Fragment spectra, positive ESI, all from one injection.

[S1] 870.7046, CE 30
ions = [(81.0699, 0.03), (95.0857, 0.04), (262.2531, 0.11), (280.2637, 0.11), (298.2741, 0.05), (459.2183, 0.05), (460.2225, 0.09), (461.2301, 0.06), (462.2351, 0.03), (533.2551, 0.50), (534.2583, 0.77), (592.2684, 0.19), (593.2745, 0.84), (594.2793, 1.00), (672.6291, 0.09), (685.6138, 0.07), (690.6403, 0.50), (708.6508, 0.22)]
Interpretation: Best ion formula, uncertain: C50H96NO10+. Much of the strong signal is not assigned to this ion. The spectrum may be mixed. Elutes at 6.8 min.

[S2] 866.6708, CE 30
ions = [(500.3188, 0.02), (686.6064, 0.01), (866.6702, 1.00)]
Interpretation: C48H93NNaO10+; most likely C48H93NO10 as [M+Na]+. No structure assigned. Class: Sphingolipids. Confidence 0.88. Elutes at 6.8 min.
Annotated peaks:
866.6702 C48H93NNaO10+ (precursor)
686.6064 C42H81NNaO4+ (loss of C6H12O6)
500.3188 C24H47NNaO8+

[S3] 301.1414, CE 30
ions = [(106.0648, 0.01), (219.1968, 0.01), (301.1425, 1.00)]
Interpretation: The ion is C16H22NaO4+. This ion alone may not settle the call. Elutes at 6.8 min.

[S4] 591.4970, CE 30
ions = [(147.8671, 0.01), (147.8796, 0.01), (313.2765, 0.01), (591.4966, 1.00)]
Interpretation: The ion is C35H68NaO5+. This ion alone may not settle the call. Elutes at 6.8 min.

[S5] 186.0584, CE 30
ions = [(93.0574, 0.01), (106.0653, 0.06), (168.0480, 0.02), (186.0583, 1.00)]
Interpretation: Best ion formula, uncertain: C8H12NO2S+. The call may need more than this one scan. Confidence 0.81. Elutes at 6.8 min.
Annotated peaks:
186.0583 C8H12NO2S+ (precursor)
168.0480 C8H10NOS+ (loss of H2O)
106.0653 C7H8N+ (loss of CH4O2S)
93.0574 C6H7N+•

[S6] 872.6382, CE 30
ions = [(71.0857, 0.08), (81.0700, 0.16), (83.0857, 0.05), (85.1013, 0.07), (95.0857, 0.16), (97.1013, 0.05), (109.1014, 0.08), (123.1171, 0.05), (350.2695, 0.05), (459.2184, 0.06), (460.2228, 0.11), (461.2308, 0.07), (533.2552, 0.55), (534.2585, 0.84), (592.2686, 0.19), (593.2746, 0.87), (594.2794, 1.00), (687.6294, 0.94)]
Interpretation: Best ion formula, uncertain: C48H91NO10P+. The spectrum may be mixed. Elutes at 6.8 min.

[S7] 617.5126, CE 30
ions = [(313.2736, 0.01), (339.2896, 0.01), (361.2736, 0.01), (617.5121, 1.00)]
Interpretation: C37H70NaO5+; most likely C37H70O5 as [M+Na]+. No structure assigned. Class: Glycerolipids. Confidence 0.99. Elutes at 6.8 min.
Annotated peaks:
617.5121 C37H70NaO5+ (precursor)
339.2896 C21H39O3+
313.2736 C19H37O3+

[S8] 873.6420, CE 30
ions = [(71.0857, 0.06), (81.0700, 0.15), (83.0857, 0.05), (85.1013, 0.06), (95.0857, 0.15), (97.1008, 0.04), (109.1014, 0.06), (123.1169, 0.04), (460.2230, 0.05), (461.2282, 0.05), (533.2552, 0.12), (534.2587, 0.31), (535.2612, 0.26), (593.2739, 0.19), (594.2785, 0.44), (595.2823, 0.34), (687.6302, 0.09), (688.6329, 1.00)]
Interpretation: Best ion formula, uncertain: C48H91NO10P+. The selected precursor is its M+1 isotope peak. The spectrum may be mixed. Elutes at 6.8 min.

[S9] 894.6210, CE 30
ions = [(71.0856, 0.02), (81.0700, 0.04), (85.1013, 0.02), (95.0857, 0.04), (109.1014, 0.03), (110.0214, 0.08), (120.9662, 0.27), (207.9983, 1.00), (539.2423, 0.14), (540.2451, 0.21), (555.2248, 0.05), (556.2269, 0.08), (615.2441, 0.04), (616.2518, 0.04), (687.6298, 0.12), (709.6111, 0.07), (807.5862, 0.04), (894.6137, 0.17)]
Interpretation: C48H90NNaO10P+; most likely C48H90NO10P as [M+Na]+. No structure assigned. Class: Glycerophospholipids. Confidence 0.82. Elutes at 6.9 min.
Annotated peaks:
894.6137 C48H90NNaO10P+ (precursor)
687.6298 C45H83O4+
540.2451 C25H42NaO9P+•
207.9983 C3H8NNaO6P+
110.0214 C3H5NNaO2+
95.0857 C7H11+
81.0700 C6H9+

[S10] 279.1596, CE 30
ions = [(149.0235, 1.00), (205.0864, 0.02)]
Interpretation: Tentatively Dibutyl phthalate, CCCCOC(=O)c1ccccc1C(=O)OCCCC or a related isomer (C16H22O4, [M+H]+). Class: Benzene and substituted derivatives. Confidence 0.63. Elutes at 6.9 min.
Structure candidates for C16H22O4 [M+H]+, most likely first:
Dibutyl phthalate, CCCCOC(=O)c1ccccc1C(=O)OCCCC (0.48)
Diisobutyl phthalate, CC(C)COC(=O)c1ccccc1C(=O)OCC(C)C (0.07)
Octyl hydrogen phthalate, CCCCCCCCOC(=O)c1ccccc1C(=O)O (0.05)
none of these (0.40)
Annotated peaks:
149.0235 C8H5O3+ (loss of C8H18O)

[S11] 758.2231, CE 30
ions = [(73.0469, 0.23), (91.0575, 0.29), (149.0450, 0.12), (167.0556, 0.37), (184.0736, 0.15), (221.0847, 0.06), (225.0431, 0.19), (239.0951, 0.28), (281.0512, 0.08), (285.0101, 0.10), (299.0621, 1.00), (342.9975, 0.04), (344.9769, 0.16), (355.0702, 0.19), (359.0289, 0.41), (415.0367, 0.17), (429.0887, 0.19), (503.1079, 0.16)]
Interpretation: Reads as siloxane background ion. Confidence 0.95. Elutes at 6.9 min.

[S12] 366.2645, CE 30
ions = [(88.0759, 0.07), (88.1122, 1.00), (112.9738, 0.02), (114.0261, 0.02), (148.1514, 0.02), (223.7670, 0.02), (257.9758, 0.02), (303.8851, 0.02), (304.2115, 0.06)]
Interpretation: Best ion formula, uncertain: C21H36NO4+. Confidence 0.68. Elutes at 7.0 min.
Annotated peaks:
88.1122 C5H14N+
88.0759 C4H10NO+

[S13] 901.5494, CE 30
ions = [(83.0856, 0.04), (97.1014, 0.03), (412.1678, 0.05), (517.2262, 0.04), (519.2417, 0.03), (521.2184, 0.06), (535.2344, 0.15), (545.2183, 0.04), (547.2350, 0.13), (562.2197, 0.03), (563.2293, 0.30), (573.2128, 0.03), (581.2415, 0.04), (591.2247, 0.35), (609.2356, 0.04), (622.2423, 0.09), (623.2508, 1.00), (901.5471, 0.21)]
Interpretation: C55H73N4O7+; most likely C55H72N4O7 as [M+H]+. No structure assigned. Class: Tetrapyrroles and derivatives. Confidence 0.88. Elutes at 7.0 min.
Annotated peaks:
901.5471 C55H73N4O7+ (precursor)
623.2508 C35H35N4O7+
609.2356 C34H33N4O7+
591.2247 C34H31N4O6+
563.2293 C33H31N4O5+
547.2350 C33H31N4O4+
545.2183 C33H29N4O4+
535.2344 C32H31N4O4+
521.2184 C31H29N4O4+

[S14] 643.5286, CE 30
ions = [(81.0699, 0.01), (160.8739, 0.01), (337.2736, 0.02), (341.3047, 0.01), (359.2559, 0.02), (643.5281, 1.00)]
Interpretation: C39H72NaO5+; most likely C39H72O5 as [M+Na]+. No structure assigned. Class: Glycerolipids. Confidence 0.95. Elutes at 7.0 min.
Annotated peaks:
643.5281 C39H72NaO5+ (precursor)
359.2559 C21H36NaO3+
341.3047 C21H41O3+
337.2736 C21H37O3+
81.0699 C6H9+

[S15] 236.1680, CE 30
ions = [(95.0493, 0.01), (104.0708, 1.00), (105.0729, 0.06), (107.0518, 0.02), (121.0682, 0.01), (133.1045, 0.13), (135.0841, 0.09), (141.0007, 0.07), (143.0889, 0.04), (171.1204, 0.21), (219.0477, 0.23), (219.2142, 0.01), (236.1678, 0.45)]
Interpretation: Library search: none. Candidate ion formulas, none certain: C11H26NO2S+ (score 0.84, explains 74%). Under C11H26NO2S+: main product ions: 171.1204 C10H19S+, 135.0841 C6H15OS+, 133.1045 C7H17S+, 104.0708 C4H10NO2+. Elutes at 7.1 min.

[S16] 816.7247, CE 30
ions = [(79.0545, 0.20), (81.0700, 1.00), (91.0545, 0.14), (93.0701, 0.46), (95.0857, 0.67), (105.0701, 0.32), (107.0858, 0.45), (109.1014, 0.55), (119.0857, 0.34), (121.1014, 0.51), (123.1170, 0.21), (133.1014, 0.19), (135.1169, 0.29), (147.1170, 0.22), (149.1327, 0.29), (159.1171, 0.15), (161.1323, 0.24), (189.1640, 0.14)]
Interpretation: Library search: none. No confident formula. By mass alone: 161.1323 C12H17+, 159.1171 C12H15+, 149.1327 C11H17+, 147.1170 C11H15+, 135.1169 C10H15+, 133.1014 C10H13+, 123.1170 C9H15+, 121.1014 C9H13+, 119.0857 C9H11+, 109.1014 C8H13+, 107.0858 C8H11+, 105.0701 C8H9+, 95.0857 C7H11+, 93.0701 C7H9+, 91.0545 C7H7+, 81.0700 C6H9+, 79.0545 C6H7+. Elutes at 7.1 min.

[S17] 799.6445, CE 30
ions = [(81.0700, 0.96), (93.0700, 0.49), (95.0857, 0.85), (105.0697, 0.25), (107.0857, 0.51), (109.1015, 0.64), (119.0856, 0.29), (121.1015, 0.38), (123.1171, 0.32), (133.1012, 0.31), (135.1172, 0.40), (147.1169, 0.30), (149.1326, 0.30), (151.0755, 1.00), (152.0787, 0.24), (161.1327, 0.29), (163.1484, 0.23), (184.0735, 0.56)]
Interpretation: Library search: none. No confident formula. By mass alone: 163.1484 C12H19+, 161.1327 C12H17+, 151.0755 C9H11O2+, 149.1326 C11H17+, 147.1169 C11H15+, 135.1172 C10H15+, 133.1012 C10H13+, 123.1171 C9H15+, 121.1015 C9H13+, 119.0856 C9H11+, 109.1015 C8H13+, 107.0857 C8H11+, 105.0697 C8H9+, 95.0857 C7H11+, 93.0700 C7H9+, 81.0700 C6H9+. Elutes at 7.1 min.

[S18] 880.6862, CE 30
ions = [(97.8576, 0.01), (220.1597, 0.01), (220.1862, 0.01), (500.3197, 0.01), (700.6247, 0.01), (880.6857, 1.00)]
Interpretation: C49H95NNaO10+; most likely C49H95NO10 as [M+Na]+. No structure assigned. Elutes at 7.1 min.

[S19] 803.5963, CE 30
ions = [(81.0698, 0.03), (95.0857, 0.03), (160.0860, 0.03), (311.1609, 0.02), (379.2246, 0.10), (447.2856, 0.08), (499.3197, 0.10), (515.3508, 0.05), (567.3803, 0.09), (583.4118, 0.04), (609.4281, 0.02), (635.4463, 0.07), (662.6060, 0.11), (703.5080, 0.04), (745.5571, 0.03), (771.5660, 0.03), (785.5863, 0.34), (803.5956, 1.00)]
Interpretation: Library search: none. No confident formula. Precursor loses H2O to 785.5863. By mass alone: 95.0857 C7H11+, 81.0698 C6H9+. Elutes at 7.1 min.

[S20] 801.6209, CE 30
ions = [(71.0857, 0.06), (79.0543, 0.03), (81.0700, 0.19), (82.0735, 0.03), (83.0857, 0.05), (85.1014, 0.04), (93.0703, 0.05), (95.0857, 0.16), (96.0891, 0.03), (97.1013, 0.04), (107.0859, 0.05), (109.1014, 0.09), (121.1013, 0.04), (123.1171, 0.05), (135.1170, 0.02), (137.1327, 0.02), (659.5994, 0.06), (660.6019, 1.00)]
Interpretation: The ion is C45H87NO8P+. The selected precursor is its M+1 isotope peak. Elutes at 7.1 min.

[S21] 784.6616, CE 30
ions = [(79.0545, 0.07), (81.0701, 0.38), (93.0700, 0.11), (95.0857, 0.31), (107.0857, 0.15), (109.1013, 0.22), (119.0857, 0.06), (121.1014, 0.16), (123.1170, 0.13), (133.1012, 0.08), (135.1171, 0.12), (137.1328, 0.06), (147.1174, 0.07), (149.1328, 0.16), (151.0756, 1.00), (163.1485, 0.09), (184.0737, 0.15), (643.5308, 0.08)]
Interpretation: Best ion formula, uncertain: C53H86NO3+. Confidence 0.58. Elutes at 7.1 min.
Annotated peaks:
163.1485 C12H19+
151.0756 C9H11O2+
149.1328 C11H17+
147.1174 C11H15+
137.1328 C10H17+
135.1171 C10H15+
133.1012 C10H13+
123.1170 C9H15+
121.1014 C9H13+
119.0857 C9H11+
109.1013 C8H13+
107.0857 C8H11+
95.0857 C7H11+
93.0700 C7H9+
81.0701 C6H9+
79.0545 C6H7+

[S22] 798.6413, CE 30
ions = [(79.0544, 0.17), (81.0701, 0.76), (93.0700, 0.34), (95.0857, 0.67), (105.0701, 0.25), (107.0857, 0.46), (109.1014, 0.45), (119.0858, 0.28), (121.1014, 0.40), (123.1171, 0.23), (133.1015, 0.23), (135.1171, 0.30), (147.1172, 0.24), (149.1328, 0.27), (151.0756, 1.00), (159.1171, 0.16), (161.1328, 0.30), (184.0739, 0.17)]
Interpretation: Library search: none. No confident formula. By mass alone: 161.1328 C12H17+, 159.1171 C12H15+, 151.0756 C9H11O2+, 149.1328 C11H17+, 147.1172 C11H15+, 135.1171 C10H15+, 133.1015 C10H13+, 123.1171 C9H15+, 121.1014 C9H13+, 119.0858 C9H11+, 109.1014 C8H13+, 107.0857 C8H11+, 105.0701 C8H9+, 95.0857 C7H11+, 93.0700 C7H9+, 81.0701 C6H9+, 79.0544 C6H7+. Elutes at 7.1 min.

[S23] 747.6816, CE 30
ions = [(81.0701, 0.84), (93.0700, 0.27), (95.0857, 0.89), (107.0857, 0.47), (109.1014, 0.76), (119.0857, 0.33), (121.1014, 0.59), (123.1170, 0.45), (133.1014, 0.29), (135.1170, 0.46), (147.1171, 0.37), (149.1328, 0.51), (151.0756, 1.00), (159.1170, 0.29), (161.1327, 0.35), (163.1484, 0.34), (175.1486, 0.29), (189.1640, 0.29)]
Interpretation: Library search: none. Candidate ion formulas, none certain: C43H91N2O7+ (score 0.21, explains 100%). By mass alone: 163.1484 C12H19+, 161.1327 C12H17+, 159.1170 C12H15+, 151.0756 C9H11O2+, 149.1328 C11H17+, 147.1171 C11H15+, 135.1170 C10H15+, 133.1014 C10H13+, 123.1170 C9H15+, 121.1014 C9H13+, 119.0857 C9H11+, 109.1014 C8H13+, 107.0857 C8H11+, 95.0857 C7H11+, 93.0700 C7H9+, 81.0701 C6H9+. The spectrum may be mixed. Elutes at 7.1 min.

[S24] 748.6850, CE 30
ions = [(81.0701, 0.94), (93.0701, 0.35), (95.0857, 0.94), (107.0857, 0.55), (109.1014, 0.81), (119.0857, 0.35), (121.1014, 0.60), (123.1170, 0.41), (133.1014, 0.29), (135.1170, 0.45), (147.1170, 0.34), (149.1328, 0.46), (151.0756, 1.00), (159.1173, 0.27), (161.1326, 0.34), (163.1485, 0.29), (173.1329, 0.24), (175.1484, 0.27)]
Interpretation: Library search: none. Candidate ion formulas, none certain: C46H91N3O2P+ (score 0.30, explains 100%). By mass alone: 173.1329 C13H17+, 163.1485 C12H19+, 161.1326 C12H17+, 159.1173 C12H15+, 151.0756 C9H11O2+, 149.1328 C11H17+, 147.1170 C11H15+, 135.1170 C10H15+, 133.1014 C10H13+, 123.1170 C9H15+, 121.1014 C9H13+, 119.0857 C9H11+, 109.1014 C8H13+, 107.0857 C8H11+, 95.0857 C7H11+, 93.0701 C7H9+, 81.0701 C6H9+. The spectrum may be mixed. Elutes at 7.1 min.

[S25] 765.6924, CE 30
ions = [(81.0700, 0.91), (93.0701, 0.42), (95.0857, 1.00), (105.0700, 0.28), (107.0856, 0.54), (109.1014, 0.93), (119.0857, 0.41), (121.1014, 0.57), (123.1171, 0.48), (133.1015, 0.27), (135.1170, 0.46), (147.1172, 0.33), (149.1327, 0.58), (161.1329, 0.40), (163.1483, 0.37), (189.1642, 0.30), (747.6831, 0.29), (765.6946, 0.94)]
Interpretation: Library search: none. No confident formula. Precursor loses H2O to 747.6831. By mass alone: 163.1483 C12H19+, 161.1329 C12H17+, 149.1327 C11H17+, 147.1172 C11H15+, 135.1170 C10H15+, 133.1015 C10H13+, 123.1171 C9H15+, 121.1014 C9H13+, 119.0857 C9H11+, 109.1014 C8H13+, 107.0856 C8H11+, 105.0700 C8H9+, 95.0857 C7H11+, 93.0701 C7H9+, 81.0700 C6H9+. Elutes at 7.2 min.

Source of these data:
Sample origin: Arabidopsis thaliana
MS platform: Thermo Q Exactive HF hybrid Orbitrap
Material: plant tissue
Method: lipidomics, CSH C18, positive mode
Dataset: Arabidopsis Nit1 knockout metabolomics
Repository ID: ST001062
